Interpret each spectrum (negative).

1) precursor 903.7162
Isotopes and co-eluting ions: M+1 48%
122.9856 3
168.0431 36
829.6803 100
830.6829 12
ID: Tentatively the lipid SM 43:1;O3 (C48H97N2O7P, [M+CH3COO]-). Observed at 17.7 min. CE 30.
Fragment ions: 168.0431 C4H11NO4P- | 829.6803 C47H94N2O7P-

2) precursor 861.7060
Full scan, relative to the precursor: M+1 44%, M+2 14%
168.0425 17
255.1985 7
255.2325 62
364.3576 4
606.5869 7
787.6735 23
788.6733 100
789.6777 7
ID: The ion is C48H98N2O8P-. Observed at 17.7 min. CE 30.

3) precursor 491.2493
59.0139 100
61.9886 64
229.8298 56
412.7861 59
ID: Ion formula probably C23H39O11-. Another ion of the same compound would help confirm this. Much of the strong signal is not assigned to this ion. The spectrum may be mixed. Observed at 17.8 min. CE 30.

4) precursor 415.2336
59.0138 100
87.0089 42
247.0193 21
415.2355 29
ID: Ion formula probably C21H35O8-. The spectrum may be mixed. Observed at 17.8 min. CE 30.
Fragment ions: 59.0138 C2H3O2- | 87.0089 C3H3O3- | 415.2355 C21H35O8- precursor

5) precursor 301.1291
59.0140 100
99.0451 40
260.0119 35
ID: Ion formula probably C14H21O7-. The spectrum may be mixed. Observed at 17.8 min. CE 30.
Fragment ions: 59.0140 C2H3O2- | 99.0451 C5H7O2-

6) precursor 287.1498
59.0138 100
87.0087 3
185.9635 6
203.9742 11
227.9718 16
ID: Ion formula probably C14H23O6-. The spectrum may be mixed. Observed at 17.8 min. CE 30.
Fragment ions: 59.0138 C2H3O2-

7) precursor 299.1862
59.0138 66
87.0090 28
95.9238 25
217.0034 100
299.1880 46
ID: Ion formula probably C16H27O5-. Another ion of the same compound would help confirm this. The spectrum may be mixed. Observed at 17.8 min. CE 30.

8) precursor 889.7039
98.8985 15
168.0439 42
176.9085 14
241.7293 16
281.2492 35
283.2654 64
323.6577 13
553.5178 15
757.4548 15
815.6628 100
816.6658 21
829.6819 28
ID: Probably SM 42:1;O3, C47H95N2O7P, as [M+CH3COO]-. A better scan would help confirm this. The spectrum may be mixed. Observed at 17.8 min. CE 30.
Fragment ions: 168.0439 C4H11NO4P- | 281.2492 C18H33O2- | 815.6628 C46H92N2O7P- | 829.6819 C47H94N2O7P-

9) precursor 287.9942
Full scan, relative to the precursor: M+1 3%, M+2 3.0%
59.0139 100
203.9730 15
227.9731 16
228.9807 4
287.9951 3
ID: Mass differences fit C2H4O2 to 227.9731. Tentative formulas, best first: C8H8N3O5P2-, score 0.49. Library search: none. Observed at 17.8 min. CE 30.

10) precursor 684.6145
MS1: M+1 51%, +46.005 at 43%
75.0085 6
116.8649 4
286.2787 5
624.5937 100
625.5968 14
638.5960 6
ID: Tentatively the lipid Cer 39:0;O3 (C39H79NO4, [M+CH3COO]-). Observed at 17.8 min. CE 30.
Fragment ions: 75.0085 C2H3O3- | 624.5937 C39H78NO4-

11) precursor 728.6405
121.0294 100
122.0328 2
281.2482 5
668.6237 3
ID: Ion C43H86NO7-, likely [M+CH3COO]- of C41H83NO5; structure open. The spectrum may be mixed. Observed at 17.8 min. CE 30.
Fragment ions: 121.0294 C7H5O2- | 281.2482 C18H33O2-

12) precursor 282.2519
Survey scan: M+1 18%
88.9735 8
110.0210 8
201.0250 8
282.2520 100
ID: Ion formula probably C18H33O2-. The selected precursor is its M+1 isotope peak. Observed at 17.8 min. CE 30.

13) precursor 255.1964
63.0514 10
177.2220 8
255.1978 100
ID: Ion formula probably C15H27O3-. A better scan would help confirm this. The spectrum may be mixed. Observed at 17.8 min. CE 30.

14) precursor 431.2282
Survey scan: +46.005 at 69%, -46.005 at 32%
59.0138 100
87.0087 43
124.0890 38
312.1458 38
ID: The ion is C21H35O9-. A better scan would help confirm this. Observed at 17.8 min. CE 30.
Fragment ions: 59.0138 C2H3O2- | 87.0087 C3H3O3-

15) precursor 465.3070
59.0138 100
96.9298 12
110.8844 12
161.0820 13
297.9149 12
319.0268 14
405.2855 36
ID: Mass differences fit C2H4O2 to 405.2855. Tentative formulas, best first: C23H45O9-, score 0.61. If C23H45O9-: main product ions: 405.2855 C21H41O7-, 161.0820 C7H13O4-, 59.0138 C2H3O2-. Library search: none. Observed at 17.8 min. CE 30.

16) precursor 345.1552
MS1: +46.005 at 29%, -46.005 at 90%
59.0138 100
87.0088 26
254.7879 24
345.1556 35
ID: Ion formula probably C16H25O8-. Observed at 17.8 min. CE 30.
Fragment ions: 59.0138 C2H3O2- | 87.0088 C3H3O3- | 345.1556 C16H25O8- precursor

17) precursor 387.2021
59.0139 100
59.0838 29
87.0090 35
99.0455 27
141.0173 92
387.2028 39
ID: Ion formula probably C19H31O8-. The spectrum may be mixed. Observed at 17.8 min. CE 30.
Fragment ions: 59.0139 C2H3O2- | 87.0090 C3H3O3- | 99.0455 C5H7O2- | 387.2028 C19H31O8- precursor

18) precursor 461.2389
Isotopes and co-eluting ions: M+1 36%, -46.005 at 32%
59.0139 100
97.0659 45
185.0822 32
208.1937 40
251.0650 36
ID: Ion formula probably C22H37O10-. Observed at 17.8 min. CE 30.
Fragment ions: 59.0139 C2H3O2- | 97.0659 C6H9O- | 185.0822 C9H13O4-

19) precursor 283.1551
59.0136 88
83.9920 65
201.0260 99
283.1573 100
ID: The ion is C15H23O5-. A better scan would help confirm this. The spectrum may be mixed. Observed at 17.8 min. CE 30.

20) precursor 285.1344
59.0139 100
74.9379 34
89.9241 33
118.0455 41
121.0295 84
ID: Ion formula probably C14H21O6-. The spectrum may be mixed. Observed at 17.8 min. CE 30.
Fragment ions: 59.0139 C2H3O2- | 121.0295 C7H5O2-

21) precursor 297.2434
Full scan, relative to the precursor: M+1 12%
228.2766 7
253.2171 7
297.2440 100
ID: The ion is C18H33O3-. A better scan would help confirm this. Observed at 17.8 min. CE 30.

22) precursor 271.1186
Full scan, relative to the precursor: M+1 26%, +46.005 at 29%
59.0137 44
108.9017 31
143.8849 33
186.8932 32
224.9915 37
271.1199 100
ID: The ion is C13H19O6-. A better scan would help confirm this. Observed at 17.8 min. CE 30.

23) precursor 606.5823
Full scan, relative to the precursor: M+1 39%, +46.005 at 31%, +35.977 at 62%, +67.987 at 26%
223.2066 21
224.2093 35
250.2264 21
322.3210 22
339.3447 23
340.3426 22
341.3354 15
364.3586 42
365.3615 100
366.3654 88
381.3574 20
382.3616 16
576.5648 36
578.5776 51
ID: The ion is C39H76NO3-. Much of the strong signal is not assigned to this ion. Observed at 17.8 min. CE 30.

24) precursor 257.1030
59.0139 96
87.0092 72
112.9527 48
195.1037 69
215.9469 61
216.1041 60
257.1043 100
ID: The ion is C12H17O6-. A better scan would help confirm this. The spectrum may be mixed. Observed at 17.8 min. CE 30.

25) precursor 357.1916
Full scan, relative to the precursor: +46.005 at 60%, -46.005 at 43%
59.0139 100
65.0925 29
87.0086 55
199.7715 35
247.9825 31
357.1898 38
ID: Ion formula probably C18H29O7-. Observed at 17.8 min. CE 30.
Fragment ions: 59.0139 C2H3O2- | 87.0086 C3H3O3- | 357.1898 C18H29O7- precursor

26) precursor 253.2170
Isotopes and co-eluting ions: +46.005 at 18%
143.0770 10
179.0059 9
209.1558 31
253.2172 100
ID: The ion is C16H29O2-. A better scan would help confirm this. Observed at 17.8 min. CE 30.

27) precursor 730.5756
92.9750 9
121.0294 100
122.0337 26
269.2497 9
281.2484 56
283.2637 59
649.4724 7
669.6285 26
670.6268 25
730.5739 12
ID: Probably PE O-36:1, C41H82NO7P, as [M-H]-. The spectrum may be mixed. Observed at 17.8 min. CE 30.
Fragment ions: 92.9750 CH2O3P- | 121.0294 C7H5O2- | 281.2484 C18H33O2- | 283.2637 C18H35O2- | 730.5739 C41H81NO7P- precursor

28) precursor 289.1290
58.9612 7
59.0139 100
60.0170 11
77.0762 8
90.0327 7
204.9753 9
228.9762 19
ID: Ion formula probably C13H21O7-. A better scan would help confirm this. The spectrum may be mixed. Observed at 17.8 min. CE 30.
Fragment ions: 59.0139 C2H3O2-

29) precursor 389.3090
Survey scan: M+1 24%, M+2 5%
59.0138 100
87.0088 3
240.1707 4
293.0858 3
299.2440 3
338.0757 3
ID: Tentative formulas, best first: C22H45O3S-, score 0.45. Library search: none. Observed at 17.8 min. CE 30.

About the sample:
Mass spectrometer: Thermo Orbitrap ID-X Tribrid
Study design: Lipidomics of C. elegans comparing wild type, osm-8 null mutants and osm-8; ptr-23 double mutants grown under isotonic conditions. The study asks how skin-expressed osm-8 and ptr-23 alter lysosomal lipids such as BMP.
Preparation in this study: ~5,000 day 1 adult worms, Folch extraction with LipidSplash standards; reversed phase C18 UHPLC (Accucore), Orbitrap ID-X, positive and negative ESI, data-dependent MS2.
Sample: run type: pooled QC; method: negative mode lipidomics, C18; chromatography: Reversed phase; Thermo Accucore Vanquish C18+ UHPLC (100 x 2.1mm, 1.5um); material: Worms
Project: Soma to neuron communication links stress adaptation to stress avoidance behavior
